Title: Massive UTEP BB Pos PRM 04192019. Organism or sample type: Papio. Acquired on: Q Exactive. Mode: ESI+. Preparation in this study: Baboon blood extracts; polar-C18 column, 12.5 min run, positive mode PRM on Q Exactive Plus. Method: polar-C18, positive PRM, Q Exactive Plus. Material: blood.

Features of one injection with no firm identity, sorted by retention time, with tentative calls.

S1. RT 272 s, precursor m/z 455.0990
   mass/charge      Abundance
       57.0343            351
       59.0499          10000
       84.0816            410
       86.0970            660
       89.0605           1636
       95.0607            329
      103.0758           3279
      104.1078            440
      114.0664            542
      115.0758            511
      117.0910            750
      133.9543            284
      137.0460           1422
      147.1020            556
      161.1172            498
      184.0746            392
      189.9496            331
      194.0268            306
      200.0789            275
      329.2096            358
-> Fragments with one fitting formula: 89.0605 C4H9O2+, 86.0970 C5H12N+, 59.0499 C3H7O+. Possible markers: 89.0605 (polyethylene glycol unit).

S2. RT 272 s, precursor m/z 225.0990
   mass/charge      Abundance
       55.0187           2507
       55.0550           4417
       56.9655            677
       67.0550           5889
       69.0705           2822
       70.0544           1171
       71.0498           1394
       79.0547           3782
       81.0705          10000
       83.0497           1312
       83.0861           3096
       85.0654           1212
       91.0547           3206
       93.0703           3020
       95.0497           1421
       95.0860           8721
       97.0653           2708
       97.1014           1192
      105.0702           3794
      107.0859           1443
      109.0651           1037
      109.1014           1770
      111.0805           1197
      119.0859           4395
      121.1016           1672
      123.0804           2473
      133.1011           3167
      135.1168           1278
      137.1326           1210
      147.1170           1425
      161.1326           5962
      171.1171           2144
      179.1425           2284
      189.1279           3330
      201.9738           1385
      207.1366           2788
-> Fragments with one fitting formula: 121.1016 C9H13+, 119.0859 C9H11+, 109.1014 C8H13+, 107.0859 C8H11+, 105.0702 C8H9+, 95.0860 C7H11+, 93.0703 C7H9+, 91.0547 C7H7+, 83.0861 C6H11+, 81.0705 C6H9+, 79.0547 C6H7+, 69.0705 C5H9+, 67.0550 C5H7+, 55.0550 C4H7+, 55.0187 C3H3O+. Possible markers: 91.0547 (benzyl or tropylium).

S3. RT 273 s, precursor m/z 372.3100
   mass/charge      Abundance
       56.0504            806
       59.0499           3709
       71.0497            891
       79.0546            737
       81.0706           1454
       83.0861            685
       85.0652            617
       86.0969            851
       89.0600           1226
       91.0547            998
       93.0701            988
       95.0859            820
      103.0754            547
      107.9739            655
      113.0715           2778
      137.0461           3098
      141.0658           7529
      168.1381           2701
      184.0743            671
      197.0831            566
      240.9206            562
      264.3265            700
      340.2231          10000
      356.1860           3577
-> Ion formula probably C21H42NO4+. A better scan would help confirm this.

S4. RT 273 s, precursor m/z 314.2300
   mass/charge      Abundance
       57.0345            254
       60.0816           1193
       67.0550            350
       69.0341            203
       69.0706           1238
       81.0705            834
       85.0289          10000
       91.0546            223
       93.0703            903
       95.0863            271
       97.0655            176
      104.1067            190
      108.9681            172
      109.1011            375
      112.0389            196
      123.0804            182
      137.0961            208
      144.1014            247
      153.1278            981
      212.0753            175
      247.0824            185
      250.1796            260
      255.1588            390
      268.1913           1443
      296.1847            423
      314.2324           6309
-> Ion formula probably C17H32NO4+. Estimated probability 0.76.
Peak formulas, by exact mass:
m/z 60.0816 C3H10N+
m/z 69.0706 C5H9+
m/z 81.0705 C6H9+
m/z 85.0289 C4H5O2+
m/z 93.0703 C7H9+
m/z 153.1278 C10H17O+
m/z 268.1913 C15H26NO3+ loss of C2H6O
m/z 314.2324 precursor

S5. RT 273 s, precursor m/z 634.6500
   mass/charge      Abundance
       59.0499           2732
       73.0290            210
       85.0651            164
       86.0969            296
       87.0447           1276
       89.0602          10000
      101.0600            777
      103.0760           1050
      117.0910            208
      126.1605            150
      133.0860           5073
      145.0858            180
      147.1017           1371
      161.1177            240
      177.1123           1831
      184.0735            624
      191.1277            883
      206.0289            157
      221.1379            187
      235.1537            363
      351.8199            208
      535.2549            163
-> Fragments with one fitting formula: 89.0602 C4H9O2+, 87.0447 C4H7O2+, 59.0499 C3H7O+. Possible markers: 89.0602 (polyethylene glycol unit).

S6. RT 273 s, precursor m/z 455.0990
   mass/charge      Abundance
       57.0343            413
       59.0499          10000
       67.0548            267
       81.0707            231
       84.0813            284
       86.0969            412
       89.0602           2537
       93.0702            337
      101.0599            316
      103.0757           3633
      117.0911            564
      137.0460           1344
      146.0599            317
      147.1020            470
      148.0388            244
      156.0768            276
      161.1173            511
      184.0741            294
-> Fragments with one fitting formula: 89.0602 C4H9O2+, 59.0499 C3H7O+. Possible markers: 89.0602 (polyethylene glycol unit).

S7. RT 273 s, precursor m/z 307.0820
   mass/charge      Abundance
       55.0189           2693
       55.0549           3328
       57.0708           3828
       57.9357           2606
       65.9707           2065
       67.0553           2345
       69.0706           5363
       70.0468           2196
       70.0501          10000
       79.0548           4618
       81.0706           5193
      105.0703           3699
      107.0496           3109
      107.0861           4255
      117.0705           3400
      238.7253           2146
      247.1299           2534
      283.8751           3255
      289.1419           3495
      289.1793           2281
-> Fragments with one fitting formula: 117.0705 C9H9+, 107.0861 C8H11+, 105.0703 C8H9+, 81.0706 C6H9+, 79.0548 C6H7+, 69.0706 C5H9+, 67.0553 C5H7+, 57.0708 C4H9+, 55.0549 C4H7+, 55.0189 C3H3O+.

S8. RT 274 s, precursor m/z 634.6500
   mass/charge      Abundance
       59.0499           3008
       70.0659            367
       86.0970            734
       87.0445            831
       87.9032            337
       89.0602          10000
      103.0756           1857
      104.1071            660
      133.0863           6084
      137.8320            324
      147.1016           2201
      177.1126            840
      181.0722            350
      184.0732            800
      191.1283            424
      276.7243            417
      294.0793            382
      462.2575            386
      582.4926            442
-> Fragments with one fitting formula: 104.1071 C5H14NO+, 89.0602 C4H9O2+, 87.0445 C4H7O2+, 86.0970 C5H12N+, 59.0499 C3H7O+. Possible markers: 89.0602 (polyethylene glycol unit).

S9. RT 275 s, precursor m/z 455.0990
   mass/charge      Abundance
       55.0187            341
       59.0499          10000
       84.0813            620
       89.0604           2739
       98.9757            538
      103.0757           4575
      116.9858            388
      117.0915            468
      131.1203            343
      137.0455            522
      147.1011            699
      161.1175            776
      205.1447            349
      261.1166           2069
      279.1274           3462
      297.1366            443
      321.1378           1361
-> Fragments with one fitting formula: 89.0604 C4H9O2+, 84.0813 C5H10N+, 59.0499 C3H7O+. Possible markers: 89.0604 (polyethylene glycol unit).

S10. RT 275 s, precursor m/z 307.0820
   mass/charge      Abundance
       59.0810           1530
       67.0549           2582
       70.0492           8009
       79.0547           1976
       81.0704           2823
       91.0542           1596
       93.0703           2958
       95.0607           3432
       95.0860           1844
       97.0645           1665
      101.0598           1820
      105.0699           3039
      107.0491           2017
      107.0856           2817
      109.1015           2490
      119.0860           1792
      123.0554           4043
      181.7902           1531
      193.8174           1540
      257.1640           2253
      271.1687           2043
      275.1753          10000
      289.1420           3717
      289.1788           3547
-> Ion formula probably C16H11N4O3+. The call may need more than this one scan.

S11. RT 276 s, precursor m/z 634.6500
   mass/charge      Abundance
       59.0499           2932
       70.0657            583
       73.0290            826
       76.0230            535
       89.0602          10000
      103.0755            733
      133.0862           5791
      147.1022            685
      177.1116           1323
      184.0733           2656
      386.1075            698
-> Fragments with one fitting formula: 89.0602 C4H9O2+, 73.0290 C3H5O2+, 70.0657 C4H8N+, 59.0499 C3H7O+. Possible markers: 89.0602 (polyethylene glycol unit).

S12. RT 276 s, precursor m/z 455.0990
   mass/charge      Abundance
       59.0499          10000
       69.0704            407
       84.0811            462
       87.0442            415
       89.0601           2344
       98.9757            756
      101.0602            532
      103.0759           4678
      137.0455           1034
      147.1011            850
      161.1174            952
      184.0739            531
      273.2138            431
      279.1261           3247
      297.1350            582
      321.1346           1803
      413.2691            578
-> Fragments with one fitting formula: 89.0601 C4H9O2+, 59.0499 C3H7O+. Possible markers: 89.0601 (polyethylene glycol unit).

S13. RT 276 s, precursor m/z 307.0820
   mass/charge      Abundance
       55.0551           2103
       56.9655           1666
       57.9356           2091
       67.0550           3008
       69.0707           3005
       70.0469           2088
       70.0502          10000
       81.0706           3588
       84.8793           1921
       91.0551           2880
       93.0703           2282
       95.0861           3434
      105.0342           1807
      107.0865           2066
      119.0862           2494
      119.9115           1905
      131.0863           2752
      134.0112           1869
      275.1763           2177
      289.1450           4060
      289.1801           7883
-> Ion formula probably C16H11N4O3+. The call may need more than this one scan.

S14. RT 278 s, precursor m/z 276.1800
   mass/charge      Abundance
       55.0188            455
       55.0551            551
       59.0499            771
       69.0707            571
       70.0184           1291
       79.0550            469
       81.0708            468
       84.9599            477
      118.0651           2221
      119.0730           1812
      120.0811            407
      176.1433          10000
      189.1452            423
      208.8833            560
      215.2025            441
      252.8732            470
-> Ion formula probably C13H26NO5+. A better scan would help confirm this. Estimated probability 0.83.
Peak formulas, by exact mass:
m/z 55.0188 C3H3O+
m/z 55.0551 C4H7+
m/z 59.0499 C3H7O+
m/z 69.0707 C5H9+
m/z 79.0550 C6H7+
m/z 81.0708 C6H9+
m/z 118.0651 C8H8N+
m/z 120.0811 C8H10N+
m/z 176.1433 C12H18N+

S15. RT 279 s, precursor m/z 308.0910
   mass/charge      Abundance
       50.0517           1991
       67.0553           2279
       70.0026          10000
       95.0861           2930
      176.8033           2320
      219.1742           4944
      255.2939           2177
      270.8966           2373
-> Fragments with one fitting formula: 95.0861 C7H11+, 67.0553 C5H7+.

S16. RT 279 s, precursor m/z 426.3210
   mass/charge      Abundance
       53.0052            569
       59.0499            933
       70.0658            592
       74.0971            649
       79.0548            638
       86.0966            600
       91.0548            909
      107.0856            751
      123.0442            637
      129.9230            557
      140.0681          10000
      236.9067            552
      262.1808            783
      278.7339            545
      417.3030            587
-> Ion formula probably C24H44NO5+. A better scan would help confirm this. Much of the strong signal is not assigned to this ion.
